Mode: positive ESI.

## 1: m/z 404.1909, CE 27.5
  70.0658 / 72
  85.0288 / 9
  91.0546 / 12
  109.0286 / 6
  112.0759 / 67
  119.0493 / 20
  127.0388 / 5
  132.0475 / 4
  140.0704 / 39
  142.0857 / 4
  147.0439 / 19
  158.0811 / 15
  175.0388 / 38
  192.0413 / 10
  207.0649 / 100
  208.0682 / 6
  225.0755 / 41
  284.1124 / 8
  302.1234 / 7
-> Ranked ion formulas (unconfirmed): C18H30NO9+ (90% of fragment height). Assuming C18H30NO9+: fragment formulas: 302.1234 C13H20NO7+, 284.1124 C13H18NO6+, 225.0755 C11H13O5+, 207.0649 C11H11O4+, 175.0388 C10H7O3+, 158.0811 C7H12NO3+, 147.0439 C9H7O2+, 127.0388 C6H7O3+, 119.0493 C8H7O+, 109.0286 C6H5O2+, 91.0546 C7H7+, 85.0288 C4H5O2+. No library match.

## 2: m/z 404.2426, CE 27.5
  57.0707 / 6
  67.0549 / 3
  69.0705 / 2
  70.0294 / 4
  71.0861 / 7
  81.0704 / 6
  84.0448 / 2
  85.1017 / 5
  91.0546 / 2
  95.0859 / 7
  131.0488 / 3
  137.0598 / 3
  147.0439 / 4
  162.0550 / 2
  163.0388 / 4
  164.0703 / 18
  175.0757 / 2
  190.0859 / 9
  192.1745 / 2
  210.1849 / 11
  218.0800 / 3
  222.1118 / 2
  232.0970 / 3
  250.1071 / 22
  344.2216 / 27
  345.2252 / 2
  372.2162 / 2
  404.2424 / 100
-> Best ion formula, uncertain: C23H34NO5+.
Annotated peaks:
- 404.2424 C23H34NO5+ (precursor)
- 372.2162 C22H30NO4+ (loss of CH4O)
- 344.2216 C21H30NO3+ (loss of C2H4O2)
- 250.1071 C13H16NO4+
- 232.0970 C13H14NO3+
- 222.1118 C12H16NO3+
- 210.1849 C13H24NO+
- 192.1745 C13H22N+
- 190.0859 C11H12NO2+
- 175.0757 C11H11O2+
- 164.0703 C9H10NO2+
- 163.0388 C9H7O3+
- 162.0550 C9H8NO2+
- 147.0439 C9H7O2+
- 137.0598 C8H9O2+
- 131.0488 C9H7O+
- 95.0859 C7H11+
- 91.0546 C7H7+
- 85.1017 C6H13+
- 84.0448 C4H6NO+
- 81.0704 C6H9+
- 71.0861 C5H11+
- 70.0294 C3H4NO+
- 69.0705 C5H9+
- 67.0549 C5H7+
- 57.0707 C4H9+

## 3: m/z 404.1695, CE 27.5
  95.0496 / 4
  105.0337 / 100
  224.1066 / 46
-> Tentatively O=C(NCC(OC1OC(CO)C(O)C(O)C1O)c1ccccc1)c1ccccc1 or a related isomer (C21H25NO7, [M+H]+).
Structure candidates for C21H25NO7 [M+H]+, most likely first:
- O=C(NCC(OC1OC(CO)C(O)C(O)C1O)c1ccccc1)c1ccccc1 (0.66)
- none of these (0.34)
Annotated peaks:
- 224.1066 C15H14NO+
- 105.0337 C7H5O+
- 95.0496 C6H7O+

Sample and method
Species named by the depositors: Houttuynia cordata
Mass spectrometer: Q Exactive
Data set: Reference metabolome of Houttuynia cordata, several tissues, redundant spectra removed
